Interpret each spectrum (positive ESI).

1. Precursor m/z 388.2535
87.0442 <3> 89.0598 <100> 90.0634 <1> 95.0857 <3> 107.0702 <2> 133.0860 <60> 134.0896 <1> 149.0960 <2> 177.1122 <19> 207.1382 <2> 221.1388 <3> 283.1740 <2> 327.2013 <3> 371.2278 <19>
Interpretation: Likely Octaethylene glycol, OCCOCCOCCOCCOCCOCCOCCOCCO (C16H34O9, [M+NH4]+). Likely class: Organooxygen compounds. Observed at 1.9 min.
Chance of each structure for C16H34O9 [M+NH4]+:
  Octaethylene glycol, OCCOCCOCCOCCOCCOCCOCCOCCO, p=0.75
  something else, p=0.25

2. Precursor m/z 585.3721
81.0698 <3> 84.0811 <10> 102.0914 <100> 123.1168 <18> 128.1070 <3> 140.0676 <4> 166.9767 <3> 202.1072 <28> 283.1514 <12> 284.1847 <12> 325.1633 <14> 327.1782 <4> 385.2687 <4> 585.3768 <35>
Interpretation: Best ion formula, uncertain: C30H53N2O9+. Observed at 1.9 min.
Chance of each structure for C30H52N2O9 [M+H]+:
  CC1(C)CC(OC(=O)CCC(=O)OC2CC(C)(C)N(CCOC(=O)CCC(=O)O)C(C)(C)C2)CC(C)(C)N1CCO (in silico), p=0.10
  something else, p=0.90

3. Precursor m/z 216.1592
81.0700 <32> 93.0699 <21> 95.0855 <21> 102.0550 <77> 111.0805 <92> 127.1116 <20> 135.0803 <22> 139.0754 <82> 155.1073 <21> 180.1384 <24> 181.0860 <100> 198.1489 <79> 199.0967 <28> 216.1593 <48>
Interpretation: Ion formula C11H22NO3+; adduct and structure open. Observed at 1.9 min.

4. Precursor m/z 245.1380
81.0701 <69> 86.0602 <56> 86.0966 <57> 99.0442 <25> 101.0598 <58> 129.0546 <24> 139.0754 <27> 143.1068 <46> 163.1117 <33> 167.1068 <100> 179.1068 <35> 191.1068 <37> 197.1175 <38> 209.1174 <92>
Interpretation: Mass differences fit 2 H2O to 209.1174, 3 H2O to 191.1068. Small ions: 86.0966 C5H12N+, 86.0602 C4H8NO+, 81.0701 C6H9+. Often a marker: 86.0966 (leucine or isoleucine immonium); isomers are possible. Observed at 1.9 min.

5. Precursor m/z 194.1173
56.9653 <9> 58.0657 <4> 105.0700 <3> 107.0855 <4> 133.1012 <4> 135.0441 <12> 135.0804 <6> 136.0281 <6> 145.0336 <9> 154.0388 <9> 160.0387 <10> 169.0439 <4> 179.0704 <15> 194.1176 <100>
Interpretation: Ion formula C11H16NO2+; adduct and structure open. This scan alone may not settle the call. Observed at 2.0 min.

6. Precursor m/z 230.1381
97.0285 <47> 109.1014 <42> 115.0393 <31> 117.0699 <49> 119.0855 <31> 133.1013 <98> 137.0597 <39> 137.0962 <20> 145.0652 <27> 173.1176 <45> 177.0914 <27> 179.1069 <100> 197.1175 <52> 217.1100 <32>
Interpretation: Best ion formula, uncertain: C11H20NO4+. Observed at 2.0 min.

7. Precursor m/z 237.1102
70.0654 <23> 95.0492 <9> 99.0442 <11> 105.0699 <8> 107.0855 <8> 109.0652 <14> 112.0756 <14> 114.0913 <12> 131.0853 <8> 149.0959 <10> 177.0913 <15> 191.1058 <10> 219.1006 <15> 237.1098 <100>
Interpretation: Mass differences fit H2O to 219.1006, CH2O2 to 191.1058. Small ions: 131.0853 C10H11+, 109.0652 C7H9O+, 70.0654 C4H8N+. Often a marker: 70.0654 (proline immonium); isomers are possible. Observed at 2.0 min.

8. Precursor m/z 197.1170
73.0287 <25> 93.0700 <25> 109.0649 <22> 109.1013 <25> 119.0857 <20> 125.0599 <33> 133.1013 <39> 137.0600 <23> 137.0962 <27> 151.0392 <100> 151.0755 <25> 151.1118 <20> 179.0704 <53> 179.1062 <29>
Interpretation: Mass differences fit H2O to 179.1062, CH2O2 to 151.1118, C2H6O to 151.0755, C2H4O2 to 137.0962. Small ions: 109.1013 C8H13+, 93.0700 C7H9+, 73.0287 C3H5O2+. Observed at 2.0 min.

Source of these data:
Sample origin: Homo sapiens
Mass spectrometer: Q Exactive
Preparation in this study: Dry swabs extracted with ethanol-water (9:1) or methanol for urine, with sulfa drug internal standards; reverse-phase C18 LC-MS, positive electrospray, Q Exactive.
Clinical group: healthy
Extract: ethanol-water (9:1)
Method: C18 positive ESI, Q Exactive
Material: anal region
Project: Amerindians UrbanizationGradient
Repository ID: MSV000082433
